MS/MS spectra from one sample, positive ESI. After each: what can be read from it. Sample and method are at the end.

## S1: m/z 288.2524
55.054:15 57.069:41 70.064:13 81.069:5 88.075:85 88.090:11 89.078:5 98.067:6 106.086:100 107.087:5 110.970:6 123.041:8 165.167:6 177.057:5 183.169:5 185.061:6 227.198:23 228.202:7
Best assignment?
Tentatively Lauryl diethanolamide, CCCCCCCCCCCC(=O)N(CCO)CCO or a related isomer (C16H33NO3, [M+H]+). RT 16.3 min.
Annotated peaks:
- 106.086 = C4H12NO2+ (C12H22O lost)
- 88.075 = C4H10NO+
- 81.069 = C6H9+
- 57.069 = C4H9+
- 55.054 = C4H7+
Chance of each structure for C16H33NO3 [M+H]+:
- Lauryl diethanolamide, CCCCCCCCCCCC(=O)N(CCO)CCO 64%
- other 36%

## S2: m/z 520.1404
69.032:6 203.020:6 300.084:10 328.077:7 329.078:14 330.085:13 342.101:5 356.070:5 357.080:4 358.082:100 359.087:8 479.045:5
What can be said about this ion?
Best ion formula, uncertain: C22H27NNaO12+. RT 16.6 min.

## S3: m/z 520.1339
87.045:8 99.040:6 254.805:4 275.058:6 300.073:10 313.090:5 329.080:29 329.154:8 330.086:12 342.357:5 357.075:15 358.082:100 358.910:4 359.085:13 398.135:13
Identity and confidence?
Precursor loses C6H10O5 to 358.082. By mass alone: 87.045 C4H7O2+. Formula: undetermined. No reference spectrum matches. RT 16.6 min.

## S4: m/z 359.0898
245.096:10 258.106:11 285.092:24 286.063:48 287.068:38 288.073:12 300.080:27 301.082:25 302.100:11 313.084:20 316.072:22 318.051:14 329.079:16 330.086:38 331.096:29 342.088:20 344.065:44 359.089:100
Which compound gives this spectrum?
Best ion formula, uncertain: C22H15O5+. This scan alone may not settle the call. RT 16.6 min.

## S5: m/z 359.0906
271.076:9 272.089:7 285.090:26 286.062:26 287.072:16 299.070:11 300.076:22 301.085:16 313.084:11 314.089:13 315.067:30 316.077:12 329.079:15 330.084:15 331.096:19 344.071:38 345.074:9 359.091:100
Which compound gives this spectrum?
Best ion formula, uncertain: C22H15O5+. This scan alone may not settle the call. RT 16.7 min.

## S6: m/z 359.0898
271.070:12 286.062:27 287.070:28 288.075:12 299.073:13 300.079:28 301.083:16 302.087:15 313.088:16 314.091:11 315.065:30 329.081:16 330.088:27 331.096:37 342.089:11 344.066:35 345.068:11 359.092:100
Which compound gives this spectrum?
Ion C22H15O5+, likely [M+H]+ of C22H14O5; structure open. RT 16.7 min.
Annotated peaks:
- 359.092 = C22H15O5+ precursor
- 344.066 = C21H12O5+•
- 342.089 = C22H14O4+•
- 331.096 = C21H15O4+ (CO lost)
- 330.088 = C21H14O4+•
- 329.081 = C21H13O4+ (CH2O lost)
- 315.065 = C20H11O4+ (C2H4O lost)
- 287.070 = C19H11O3+ (C3H4O2 lost)
- 286.062 = C19H10O3+•

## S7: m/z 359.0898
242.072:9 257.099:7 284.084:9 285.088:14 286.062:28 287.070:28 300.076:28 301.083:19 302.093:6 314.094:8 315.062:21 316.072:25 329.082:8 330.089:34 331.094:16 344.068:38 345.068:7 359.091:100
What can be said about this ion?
Ion C22H15O5+, likely [M+H]+ of C22H14O5; structure open. RT 16.7 min.
Annotated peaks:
- 359.091 = C22H15O5+ precursor
- 344.068 = C21H12O5+•
- 330.089 = C21H14O4+•
- 316.072 = C20H12O4+•
- 314.094 = C21H14O3+•
- 302.093 = C20H14O3+•
- 287.070 = C19H11O3+ (C3H4O2 lost)
- 286.062 = C19H10O3+•
- 284.084 = C20H12O2+•
- 242.072 = C18H10O+•

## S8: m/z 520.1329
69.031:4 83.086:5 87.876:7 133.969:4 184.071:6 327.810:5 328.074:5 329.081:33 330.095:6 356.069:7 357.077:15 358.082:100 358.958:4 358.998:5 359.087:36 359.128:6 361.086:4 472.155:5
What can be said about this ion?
Precursor loses C6H10O5 to 358.082. Candidate ion formulas, none certain: C26H22N3O9+ (score 0.14, explains 75%). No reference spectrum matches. RT 16.9 min.

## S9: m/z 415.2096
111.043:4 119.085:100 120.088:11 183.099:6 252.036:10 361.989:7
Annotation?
Best ion formula, uncertain: C24H31O6+. RT 17.0 min.
Annotated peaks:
- 119.085 = C9H11+
Chance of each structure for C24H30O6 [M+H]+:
- Dimethyldibenzylidene sorbitol, Cc1ccc(C2OC3COC(c4ccc(C)c(C)c4)OC3C(C(O)CO)O2)cc1C 14%
- other 86%

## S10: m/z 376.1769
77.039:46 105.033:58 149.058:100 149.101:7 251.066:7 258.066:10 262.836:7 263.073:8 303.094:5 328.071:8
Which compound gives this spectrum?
By mass alone: 77.039 C6H5+. Candidate ion formulas, none certain: C20H27ClN3O2+ (score 0.26, explains 56%). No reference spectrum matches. RT 17.2 min.

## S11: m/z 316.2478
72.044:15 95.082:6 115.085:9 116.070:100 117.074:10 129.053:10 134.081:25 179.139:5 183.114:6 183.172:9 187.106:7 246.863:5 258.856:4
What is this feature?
Ion formula C17H34NO4+; adduct and structure open. This scan alone may not settle the call. RT 18.9 min.
Annotated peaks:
- 134.081 = C5H12NO3+ (C12H22O lost)
- 116.070 = C5H10NO2+
- 72.044 = C3H6NO+

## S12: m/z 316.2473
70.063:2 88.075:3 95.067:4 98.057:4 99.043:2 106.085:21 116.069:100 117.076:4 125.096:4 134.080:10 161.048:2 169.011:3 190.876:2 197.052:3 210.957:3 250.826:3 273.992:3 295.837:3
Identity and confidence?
Ion formula C17H34NO4+; adduct and structure open. This scan alone may not settle the call. RT 18.9 min.
Annotated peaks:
- 125.096 = C8H13O+ (C9H21NO3 lost)
- 116.069 = C5H10NO2+
- 106.085 = C4H12NO2+

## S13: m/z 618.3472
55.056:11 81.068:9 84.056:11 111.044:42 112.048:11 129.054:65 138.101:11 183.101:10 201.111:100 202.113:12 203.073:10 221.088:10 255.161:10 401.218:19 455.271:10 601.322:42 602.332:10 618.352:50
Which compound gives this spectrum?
Precursor loses NH3 to 601.322. By mass alone: 111.044 C6H7O2+, 84.056 C3H6N3+. Formula: undetermined. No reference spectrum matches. RT 18.9 min.

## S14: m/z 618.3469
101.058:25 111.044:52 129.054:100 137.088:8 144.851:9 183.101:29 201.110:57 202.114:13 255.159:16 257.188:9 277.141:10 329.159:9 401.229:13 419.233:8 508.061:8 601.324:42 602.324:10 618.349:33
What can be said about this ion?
[M+NH4]+ of C30H48O12, probably (AA-BD)3 cyclic, O=C1CCCCC(=O)OCCCCOC(=O)CCCCC(=O)OCCCCOC(=O)CCCCC(=O)OCCCCO1. This scan alone may not settle the call. RT 18.9 min.
Annotated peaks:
- 618.349 = C30H52NO12+ precursor
- 329.159 = C16H25O7+
- 257.188 = C18H25O+
- 255.159 = C14H23O4+
- 183.101 = C10H15O3+
- 129.054 = C6H9O3+
- 111.044 = C6H7O2+
Chance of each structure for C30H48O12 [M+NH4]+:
- (AA-BD)3 cyclic, O=C1CCCCC(=O)OCCCCOC(=O)CCCCC(=O)OCCCCOC(=O)CCCCC(=O)OCCCCO1 76%
- other 24%

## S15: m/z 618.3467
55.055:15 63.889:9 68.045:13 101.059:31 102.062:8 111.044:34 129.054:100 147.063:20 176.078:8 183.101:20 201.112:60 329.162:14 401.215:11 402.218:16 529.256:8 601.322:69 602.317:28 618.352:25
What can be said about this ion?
Best ion formula, uncertain: C30H52NO12+. RT 18.9 min.
Annotated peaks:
- 618.352 = C30H52NO12+ precursor
- 602.317 = C29H48NO12+ (CH4 lost)
- 601.322 = C30H49O12+ (NH3 lost)
- 401.215 = C20H33O8+
- 329.162 = C19H23NO4+•
- 201.112 = C10H17O4+
- 183.101 = C10H15O3+
- 129.054 = C6H9O3+
- 111.044 = C6H7O2+
- 101.059 = C5H9O2+

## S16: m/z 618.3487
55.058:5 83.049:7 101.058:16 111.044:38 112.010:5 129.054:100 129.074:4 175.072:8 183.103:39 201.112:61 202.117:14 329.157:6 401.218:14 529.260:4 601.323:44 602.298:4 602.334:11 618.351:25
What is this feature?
[M+NH4]+ of C30H48O12, probably (AA-BD)3 cyclic, O=C1CCCCC(=O)OCCCCOC(=O)CCCCC(=O)OCCCCOC(=O)CCCCC(=O)OCCCCO1. This scan alone may not settle the call. RT 19.0 min.
Annotated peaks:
- 618.351 = C30H52NO12+ precursor
- 201.112 = C10H17O4+
- 129.054 = C6H9O3+
- 111.044 = C6H7O2+
- 101.058 = C5H9O2+
- 83.049 = C5H7O+
Chance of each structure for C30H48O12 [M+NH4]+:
- (AA-BD)3 cyclic, O=C1CCCCC(=O)OCCCCOC(=O)CCCCC(=O)OCCCCOC(=O)CCCCC(=O)OCCCCO1 76%
- other 24%

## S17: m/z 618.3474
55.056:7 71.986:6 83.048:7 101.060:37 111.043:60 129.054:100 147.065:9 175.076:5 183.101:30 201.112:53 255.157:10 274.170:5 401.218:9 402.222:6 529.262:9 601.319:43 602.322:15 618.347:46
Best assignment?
Tentatively (AA-BD)3 cyclic, O=C1CCCCC(=O)OCCCCOC(=O)CCCCC(=O)OCCCCOC(=O)CCCCC(=O)OCCCCO1 (C30H48O12, [M+NH4]+). RT 19.0 min.
Annotated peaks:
- 618.347 = C30H52NO12+ precursor
- 601.319 = C30H49O12+ (NH3 lost)
- 529.262 = C26H41O11+ (C4H11NO lost)
- 201.112 = C10H17O4+
- 183.101 = C10H15O3+
- 175.076 = C11H11O2+
- 147.065 = C6H11O4+
- 129.054 = C6H9O3+
- 111.043 = C6H7O2+
- 101.060 = C5H9O2+
- 83.048 = C5H7O+
Chance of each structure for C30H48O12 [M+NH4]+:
- (AA-BD)3 cyclic, O=C1CCCCC(=O)OCCCCOC(=O)CCCCC(=O)OCCCCOC(=O)CCCCC(=O)OCCCCO1 54%
- other 46%

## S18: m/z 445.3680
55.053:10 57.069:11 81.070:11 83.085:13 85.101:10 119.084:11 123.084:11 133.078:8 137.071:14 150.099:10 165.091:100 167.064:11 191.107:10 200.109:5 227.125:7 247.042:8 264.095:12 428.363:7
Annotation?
Ion C29H49O3+, likely [M+H]+ of C29H48O3; structure open. This scan alone may not settle the call. RT 19.7 min.
Annotated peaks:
- 191.107 = C12H15O2+
- 165.091 = C10H13O2+
- 119.084 = C9H11+
- 85.101 = C6H13+
- 83.085 = C6H11+
- 81.070 = C6H9+
- 57.069 = C4H9+

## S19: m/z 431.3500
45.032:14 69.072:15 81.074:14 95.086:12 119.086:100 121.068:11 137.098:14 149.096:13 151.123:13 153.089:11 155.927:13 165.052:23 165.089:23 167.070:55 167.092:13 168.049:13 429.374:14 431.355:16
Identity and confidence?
Ion formula C28H47O3+; adduct and structure open. RT 19.8 min.

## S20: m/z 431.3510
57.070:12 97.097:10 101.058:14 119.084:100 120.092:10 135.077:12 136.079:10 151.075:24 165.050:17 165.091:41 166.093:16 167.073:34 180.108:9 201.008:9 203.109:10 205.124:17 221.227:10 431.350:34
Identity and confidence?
Best ion formula, uncertain: C28H47O3+. Much of the strong signal is not assigned to this ion. RT 19.8 min.

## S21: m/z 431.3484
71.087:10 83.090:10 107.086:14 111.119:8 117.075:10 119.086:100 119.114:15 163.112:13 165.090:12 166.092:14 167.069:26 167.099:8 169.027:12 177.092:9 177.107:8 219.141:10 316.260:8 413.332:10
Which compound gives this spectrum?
Best ion formula, uncertain: C28H47O3+. This scan alone may not settle the call. RT 19.8 min.
Annotated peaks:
- 167.069 = C9H11O3+
- 165.090 = C10H13O2+
- 163.112 = C11H15O+
- 119.086 = C9H11+
- 107.086 = C8H11+

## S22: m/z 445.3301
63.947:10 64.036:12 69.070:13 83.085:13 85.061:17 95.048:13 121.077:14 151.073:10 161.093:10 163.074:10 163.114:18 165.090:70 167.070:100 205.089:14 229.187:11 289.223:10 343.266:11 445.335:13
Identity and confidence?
Best ion formula, uncertain: C28H45O4+. RT 19.8 min.
Annotated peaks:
- 445.335 = C28H45O4+ precursor
- 167.070 = C9H11O3+
- 165.090 = C10H13O2+
- 95.048 = C6H7O+
- 83.085 = C6H11+
- 69.070 = C5H9+

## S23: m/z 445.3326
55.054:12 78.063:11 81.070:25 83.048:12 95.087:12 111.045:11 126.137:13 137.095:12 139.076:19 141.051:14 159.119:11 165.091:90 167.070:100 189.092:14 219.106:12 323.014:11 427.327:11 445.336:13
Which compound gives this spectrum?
By mass alone: 81.070 C6H9+, 55.054 C4H7+. Candidate ion formulas, none certain: C25H49O4S+ (score 0.27, explains 41%). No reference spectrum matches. RT 19.8 min.

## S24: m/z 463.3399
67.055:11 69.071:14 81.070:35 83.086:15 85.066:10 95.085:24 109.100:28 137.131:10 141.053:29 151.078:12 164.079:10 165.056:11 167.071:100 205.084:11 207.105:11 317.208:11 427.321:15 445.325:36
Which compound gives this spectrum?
Ion formula C28H47O5+; adduct and structure open. RT 20.0 min.

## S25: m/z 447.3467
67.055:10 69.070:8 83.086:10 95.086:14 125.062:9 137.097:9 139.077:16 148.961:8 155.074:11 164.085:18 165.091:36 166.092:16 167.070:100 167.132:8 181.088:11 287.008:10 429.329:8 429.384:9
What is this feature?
Best ion formula, uncertain: C28H47O4+. This scan alone may not settle the call. RT 20.0 min.
Annotated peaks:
- 167.070 = C9H11O3+
- 165.091 = C10H13O2+
- 137.097 = C9H13O+
- 95.086 = C7H11+
- 83.086 = C6H11+
- 69.070 = C5H9+
- 67.055 = C5H7+

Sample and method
Organism: Nepenthes x ventrata
MS platform: Bruker Daltonics maXis series
Preparation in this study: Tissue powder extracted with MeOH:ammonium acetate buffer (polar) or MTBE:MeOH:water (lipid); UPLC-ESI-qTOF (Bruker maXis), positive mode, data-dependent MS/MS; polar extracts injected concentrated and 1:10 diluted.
Method: concentrated injection, positive mode
Time: 72 h
Material: leaf blade
Extract: polar (methanol buffer)
Treatment: fed Drosophila melanogaster
Title: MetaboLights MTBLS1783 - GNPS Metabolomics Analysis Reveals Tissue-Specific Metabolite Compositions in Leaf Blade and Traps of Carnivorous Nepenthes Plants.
Keywords: GNPS Metabolomics MetaboLights
Accession: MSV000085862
